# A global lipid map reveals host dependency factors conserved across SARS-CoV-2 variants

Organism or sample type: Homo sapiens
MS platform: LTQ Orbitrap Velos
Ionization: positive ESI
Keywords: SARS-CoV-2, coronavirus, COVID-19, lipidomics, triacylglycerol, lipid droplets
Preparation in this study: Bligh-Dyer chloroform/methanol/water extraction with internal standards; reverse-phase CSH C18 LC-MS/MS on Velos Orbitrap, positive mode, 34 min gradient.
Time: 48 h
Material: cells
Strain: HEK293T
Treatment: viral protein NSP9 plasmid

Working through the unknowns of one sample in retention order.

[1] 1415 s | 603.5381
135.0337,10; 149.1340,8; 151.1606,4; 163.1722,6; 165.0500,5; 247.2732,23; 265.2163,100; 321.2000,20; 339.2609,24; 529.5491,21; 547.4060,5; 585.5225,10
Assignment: Ion formula probably C39H71O4+.

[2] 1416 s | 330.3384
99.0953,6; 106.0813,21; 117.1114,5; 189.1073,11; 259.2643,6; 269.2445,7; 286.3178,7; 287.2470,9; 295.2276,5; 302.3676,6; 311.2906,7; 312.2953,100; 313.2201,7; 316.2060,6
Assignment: Ion formula probably C20H44NO2+. Some main peaks are unassigned, so the spectrum may be mixed.

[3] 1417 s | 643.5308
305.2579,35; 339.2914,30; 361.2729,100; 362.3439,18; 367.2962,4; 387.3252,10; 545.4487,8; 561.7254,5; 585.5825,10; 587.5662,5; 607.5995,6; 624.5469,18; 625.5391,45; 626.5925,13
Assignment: Ion formula probably C39H72NaO5+.
Peaks:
  339.2914 = C21H39O3+
  361.2729 = C21H38NaO3+
  387.3252 = C24H44NaO2+

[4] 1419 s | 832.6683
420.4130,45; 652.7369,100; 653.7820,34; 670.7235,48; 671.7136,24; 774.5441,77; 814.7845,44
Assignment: Ion formula probably C48H91NNaO8+. This ion alone may not settle the call.

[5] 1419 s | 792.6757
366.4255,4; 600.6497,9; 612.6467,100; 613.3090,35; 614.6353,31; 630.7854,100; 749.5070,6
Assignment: Ion formula probably C48H90NO7+. Some main peaks are unassigned, so the spectrum may be mixed.

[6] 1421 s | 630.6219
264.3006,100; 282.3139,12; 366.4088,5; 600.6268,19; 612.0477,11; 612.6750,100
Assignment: Ion formula C42H80NO2+; adduct and structure open. A better scan would help confirm this. Some main peaks are unassigned, so the spectrum may be mixed.

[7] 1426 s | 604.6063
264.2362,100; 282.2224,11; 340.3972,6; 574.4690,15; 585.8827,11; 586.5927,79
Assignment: Ion formula C40H78NO2+; adduct and structure open. A better scan would help confirm this. Some main peaks are unassigned, so the spectrum may be mixed.

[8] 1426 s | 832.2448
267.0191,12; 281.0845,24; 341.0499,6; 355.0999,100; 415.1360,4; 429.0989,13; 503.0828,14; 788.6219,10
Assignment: Reads as siloxane background ion. A better scan would help confirm this. Estimated probability 0.93.

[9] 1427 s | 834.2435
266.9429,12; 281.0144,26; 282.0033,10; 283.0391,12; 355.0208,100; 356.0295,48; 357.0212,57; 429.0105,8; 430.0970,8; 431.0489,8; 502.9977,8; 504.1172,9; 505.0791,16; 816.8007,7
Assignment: Reads as siloxane background ion. A better scan would help confirm this. Estimated probability 0.93.

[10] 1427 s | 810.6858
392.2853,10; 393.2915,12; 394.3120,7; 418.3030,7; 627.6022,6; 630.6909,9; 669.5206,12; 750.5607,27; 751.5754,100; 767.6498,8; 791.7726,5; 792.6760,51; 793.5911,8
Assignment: Ion formula probably C48H92NO8+.

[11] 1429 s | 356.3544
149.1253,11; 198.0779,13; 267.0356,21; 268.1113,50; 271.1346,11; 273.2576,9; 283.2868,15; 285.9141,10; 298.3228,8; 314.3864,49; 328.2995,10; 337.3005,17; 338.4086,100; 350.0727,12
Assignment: Ion formula probably C22H46NO2+. Some main peaks are unassigned, so the spectrum may be mixed.

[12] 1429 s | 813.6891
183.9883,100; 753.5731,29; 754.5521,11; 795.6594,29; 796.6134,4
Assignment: Ion formula probably C47H94N2O6P+. A better scan would help confirm this.

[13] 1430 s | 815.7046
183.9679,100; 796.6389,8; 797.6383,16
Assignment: Ion formula probably C47H96N2O6P+. A better scan would help confirm this.

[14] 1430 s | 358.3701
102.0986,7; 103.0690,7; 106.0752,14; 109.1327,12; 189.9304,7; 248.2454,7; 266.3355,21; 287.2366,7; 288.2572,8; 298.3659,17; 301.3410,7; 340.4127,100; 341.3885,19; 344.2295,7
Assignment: Ion formula probably C22H48NO2+. A better scan would help confirm this.

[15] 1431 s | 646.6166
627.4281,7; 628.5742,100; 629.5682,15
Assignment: Reads as inorganic or metal-containing ion. Estimated probability 0.65.

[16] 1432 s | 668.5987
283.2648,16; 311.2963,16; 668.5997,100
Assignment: Probably Cer 42:3;O2, C42H79NO3, as [M+Na]+. This ion alone may not settle the call. Estimated probability 0.83.
Peaks:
  283.2648 = C18H35O2+
  311.2963 = C20H39O2+
  668.5997 = precursor

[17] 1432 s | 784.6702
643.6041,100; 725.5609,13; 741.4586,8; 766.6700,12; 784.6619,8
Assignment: Ion formula probably C46H90NO8+. Estimated probability 0.51.
Peaks:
  643.6041 = C43H79O3+ (loss of C3H11NO5)
  784.6619 = precursor

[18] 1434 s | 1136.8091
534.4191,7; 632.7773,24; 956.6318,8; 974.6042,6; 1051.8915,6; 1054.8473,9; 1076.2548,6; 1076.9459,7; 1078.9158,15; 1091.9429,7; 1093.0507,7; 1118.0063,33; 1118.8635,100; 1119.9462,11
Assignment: Ion formula probably C60H114NO18+. A better scan would help confirm this.

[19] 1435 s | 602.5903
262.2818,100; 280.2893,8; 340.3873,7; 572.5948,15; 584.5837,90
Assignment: Ion formula C40H76NO2+; adduct and structure open. A better scan would help confirm this. Some main peaks are unassigned, so the spectrum may be mixed.

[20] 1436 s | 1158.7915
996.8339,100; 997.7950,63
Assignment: Ion formula probably C60H113NNaO18+. This ion alone may not settle the call.

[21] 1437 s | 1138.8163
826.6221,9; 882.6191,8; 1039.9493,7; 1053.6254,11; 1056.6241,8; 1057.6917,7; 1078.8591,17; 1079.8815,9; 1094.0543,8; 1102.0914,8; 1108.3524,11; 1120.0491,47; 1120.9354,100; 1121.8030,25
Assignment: Ion formula probably C60H114NO18+. The selected precursor is its M+2 isotope peak.

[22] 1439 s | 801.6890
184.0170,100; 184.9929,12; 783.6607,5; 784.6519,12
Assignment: Ion C46H94N2O6P+, likely [M+H]+ of C46H93N2O6P; structure open. Class: Sphingolipids. A better scan would help confirm this. Estimated probability 0.85.
Peaks:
  184.0170 = C7H7NO3P+

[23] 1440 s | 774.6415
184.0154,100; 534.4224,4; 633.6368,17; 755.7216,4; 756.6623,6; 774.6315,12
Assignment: Ion formula probably C44H89NO7P+. A better scan would help confirm this.

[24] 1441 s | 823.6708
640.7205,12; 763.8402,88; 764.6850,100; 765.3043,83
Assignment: Ion formula C46H93N2NaO6P+; adduct and structure open. A better scan would help confirm this. Some main peaks are unassigned, so the spectrum may be mixed.

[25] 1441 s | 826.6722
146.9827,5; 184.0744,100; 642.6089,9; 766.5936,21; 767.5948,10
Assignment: Ion C48H93NO7P+, likely [M+H]+ of C48H92NO7P; structure open. Estimated probability 0.89.
Peaks:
  184.0744 = C5H15NO4P+
  766.5936 = C45H83O7P+•

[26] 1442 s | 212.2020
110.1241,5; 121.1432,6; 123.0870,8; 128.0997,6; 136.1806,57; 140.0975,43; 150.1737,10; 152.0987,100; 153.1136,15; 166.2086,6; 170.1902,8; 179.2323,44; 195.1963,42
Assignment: Ion formula probably C13H26NO+. A better scan would help confirm this. Some main peaks are unassigned, so the spectrum may be mixed.

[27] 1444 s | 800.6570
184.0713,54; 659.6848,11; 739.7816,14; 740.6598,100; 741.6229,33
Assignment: Ion formula probably C46H91NO7P+.

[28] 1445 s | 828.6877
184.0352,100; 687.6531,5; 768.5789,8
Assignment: Ion formula probably C48H95NO7P+. A better scan would help confirm this.

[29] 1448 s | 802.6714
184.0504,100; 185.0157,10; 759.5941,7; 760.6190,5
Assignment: Ion formula probably C46H93NO7P+. A better scan would help confirm this. Estimated probability 0.82.
